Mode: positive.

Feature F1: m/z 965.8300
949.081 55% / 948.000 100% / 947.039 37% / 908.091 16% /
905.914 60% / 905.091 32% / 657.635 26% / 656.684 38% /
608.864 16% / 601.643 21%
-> Ion formula probably C61H109N2O6+. This ion alone may not settle the call. Eluted at 27.6 min.

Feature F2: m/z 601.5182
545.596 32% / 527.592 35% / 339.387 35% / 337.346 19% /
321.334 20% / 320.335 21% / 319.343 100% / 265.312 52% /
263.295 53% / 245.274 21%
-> Ion formula probably C39H69O4+. This scan alone may not settle the call. Eluted at 27.3 min.

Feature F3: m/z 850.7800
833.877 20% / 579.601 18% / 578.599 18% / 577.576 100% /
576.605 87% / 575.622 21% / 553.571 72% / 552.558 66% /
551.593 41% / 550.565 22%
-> Ion formula probably C53H102NO6+. What was isolated is the M+2 isotope of that ion. Eluted at 27.8 min.

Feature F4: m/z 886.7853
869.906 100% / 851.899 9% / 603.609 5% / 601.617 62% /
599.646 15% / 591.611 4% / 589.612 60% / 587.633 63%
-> Ion formula probably C56H104NO6+. Eluted at 27.5 min.

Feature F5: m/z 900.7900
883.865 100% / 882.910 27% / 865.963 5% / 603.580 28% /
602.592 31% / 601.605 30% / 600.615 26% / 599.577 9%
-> Ion formula probably C57H104NO6+. What was isolated is the M+2 isotope of that ion. Eluted at 27.3 min.

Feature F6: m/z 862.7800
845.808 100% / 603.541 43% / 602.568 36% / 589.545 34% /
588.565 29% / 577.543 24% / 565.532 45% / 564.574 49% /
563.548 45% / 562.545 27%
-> Ion formula probably C54H102NO6+. What was isolated is the M+2 isotope of that ion. Eluted at 27.5 min.

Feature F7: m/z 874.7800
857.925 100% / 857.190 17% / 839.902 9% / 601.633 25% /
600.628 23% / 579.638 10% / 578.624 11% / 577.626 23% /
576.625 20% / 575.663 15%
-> Ion formula probably C55H102NO6+. What was isolated is the M+2 isotope of that ion. Eluted at 27.4 min.

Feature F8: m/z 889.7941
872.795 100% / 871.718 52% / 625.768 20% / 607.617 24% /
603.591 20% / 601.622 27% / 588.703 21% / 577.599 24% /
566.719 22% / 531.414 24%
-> Ion formula probably C55H105N2O6+. This ion alone may not settle the call. Eluted at 27.8 min.

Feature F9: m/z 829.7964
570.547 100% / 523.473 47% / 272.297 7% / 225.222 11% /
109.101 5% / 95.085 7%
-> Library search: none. Formula: undetermined. By mass alone: 109.101 C8H13+, 95.085 C7H11+. Eluted at 27.8 min.

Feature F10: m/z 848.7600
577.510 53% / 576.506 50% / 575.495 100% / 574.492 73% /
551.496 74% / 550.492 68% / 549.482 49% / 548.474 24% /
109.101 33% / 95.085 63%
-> Ion formula C53H100NO6+; adduct and structure open. What was isolated is the M+2 isotope of that ion. Eluted at 27.4 min.

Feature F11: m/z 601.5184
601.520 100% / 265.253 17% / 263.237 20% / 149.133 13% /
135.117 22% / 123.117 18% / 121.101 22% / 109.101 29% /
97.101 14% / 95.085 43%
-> Ion formula probably C39H69O4+. Eluted at 27.7 min.
Fragment ions: m/z 95.085 C7H11+; m/z 97.101 C7H13+; m/z 109.101 C8H13+; m/z 121.101 C9H13+; m/z 123.117 C9H15+; m/z 135.117 C10H15+; m/z 149.133 C11H17+; m/z 263.237 C18H31O+; m/z 265.253 C18H33O+; m/z 601.520 precursor

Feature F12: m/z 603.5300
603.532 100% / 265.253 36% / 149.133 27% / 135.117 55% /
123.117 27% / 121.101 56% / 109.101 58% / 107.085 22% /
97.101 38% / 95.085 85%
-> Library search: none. Ranked ion formulas (unconfirmed): C34H71N2O6+ (score 0.60, explains 87%). Under C34H71N2O6+: fragments: 265.253 C18H33O+, 149.133 C11H17+, 135.117 C10H15+, 123.117 C9H15+, 121.101 C9H13+, 109.101 C8H13+, 107.085 C8H11+, 97.101 C7H13+, 95.085 C7H11+. Eluted at 27.8 min.

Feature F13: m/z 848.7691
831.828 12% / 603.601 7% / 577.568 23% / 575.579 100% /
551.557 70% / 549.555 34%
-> Ion formula C53H102NO6+; adduct and structure open. This scan alone may not settle the call. Eluted at 27.8 min.

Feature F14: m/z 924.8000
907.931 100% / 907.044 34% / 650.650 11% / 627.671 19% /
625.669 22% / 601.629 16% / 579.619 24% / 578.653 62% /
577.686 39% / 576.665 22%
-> Ion formula probably C59H106NO6+. This scan alone may not settle the call. Eluted at 27.4 min.

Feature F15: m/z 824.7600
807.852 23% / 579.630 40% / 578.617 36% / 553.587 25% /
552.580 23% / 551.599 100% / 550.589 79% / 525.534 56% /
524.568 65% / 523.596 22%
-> Ion formula probably C51H100NO6+. What was isolated is the M+2 isotope of that ion. Eluted at 27.7 min.

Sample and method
MS platform: LTQ Velos ETD
Study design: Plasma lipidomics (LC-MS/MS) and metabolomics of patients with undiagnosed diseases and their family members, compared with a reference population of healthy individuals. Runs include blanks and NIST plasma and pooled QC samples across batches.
Run type: pooled QC
Method: LC-MS/MS lipidomics, positive mode
Data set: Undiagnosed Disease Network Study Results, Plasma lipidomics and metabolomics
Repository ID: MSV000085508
